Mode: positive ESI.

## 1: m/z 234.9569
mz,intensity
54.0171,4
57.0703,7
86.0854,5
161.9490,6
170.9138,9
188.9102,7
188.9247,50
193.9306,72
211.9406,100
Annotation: Likely inorganic or metal-containing ion. (p = 0.80). Eluted at 474 s.

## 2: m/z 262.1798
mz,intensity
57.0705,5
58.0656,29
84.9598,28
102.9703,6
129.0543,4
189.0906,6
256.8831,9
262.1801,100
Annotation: Ion formula probably C16H24NO2+. A better scan would help confirm this. Eluted at 457 s.

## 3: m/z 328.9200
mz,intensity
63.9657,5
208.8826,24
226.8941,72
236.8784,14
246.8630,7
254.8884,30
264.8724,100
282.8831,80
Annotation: Likely inorganic or metal-containing ion. (p = 0.80). Eluted at 459 s.

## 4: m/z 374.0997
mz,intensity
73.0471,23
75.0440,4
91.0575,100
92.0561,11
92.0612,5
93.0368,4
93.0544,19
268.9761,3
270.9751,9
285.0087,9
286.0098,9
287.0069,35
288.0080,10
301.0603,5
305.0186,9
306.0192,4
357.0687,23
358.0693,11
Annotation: Tentative formulas, best first: C15H18F2N3O4S+, score 0.55; C18H20N3O2S2+, score 0.35. The first would be C15H17F2N3O4S as [M+H]+. Under C15H18F2N3O4S+: main product ions: 286.0098 C10H6F2N3O3S+, 93.0544 C3H9O3+, 91.0575 C4H11S+, 75.0440 C3H7O2+. Eluted at 493 s.

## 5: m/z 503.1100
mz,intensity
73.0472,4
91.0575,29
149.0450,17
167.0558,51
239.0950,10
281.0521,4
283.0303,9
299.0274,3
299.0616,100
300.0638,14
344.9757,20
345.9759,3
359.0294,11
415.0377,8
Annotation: Likely siloxane background ion. (p = 0.95). Eluted at 496 s.

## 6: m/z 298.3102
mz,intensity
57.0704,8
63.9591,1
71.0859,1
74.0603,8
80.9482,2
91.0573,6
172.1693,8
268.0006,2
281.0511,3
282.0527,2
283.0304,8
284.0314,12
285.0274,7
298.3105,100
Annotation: Ion formula probably C19H40NO+. Eluted at 494 s.

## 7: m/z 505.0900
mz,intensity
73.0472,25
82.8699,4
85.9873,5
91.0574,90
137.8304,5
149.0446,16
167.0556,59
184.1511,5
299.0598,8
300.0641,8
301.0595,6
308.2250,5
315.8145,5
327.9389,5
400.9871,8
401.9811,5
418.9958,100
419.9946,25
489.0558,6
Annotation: Likely siloxane background ion. (p = 0.95). Eluted at 493 s.

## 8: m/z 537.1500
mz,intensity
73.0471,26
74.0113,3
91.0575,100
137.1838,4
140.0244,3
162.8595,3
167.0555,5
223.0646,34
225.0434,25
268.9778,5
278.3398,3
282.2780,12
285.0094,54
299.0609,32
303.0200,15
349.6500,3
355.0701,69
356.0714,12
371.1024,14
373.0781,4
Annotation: Likely siloxane background ion. (p = 0.95). Eluted at 495 s.

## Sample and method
Instrument: Q Exactive
Preparation in this study: Bile acid standards analysed by reverse-phase C18 UHPLC on a Thermo Q Exactive in positive electrospray mode with MS/MS; sulfadimethoxine internal standard.
Run type: standard
Material: cholic acid conjugated with Phe
Method: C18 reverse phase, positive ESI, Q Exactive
Dataset: ONR Primary Bile acids
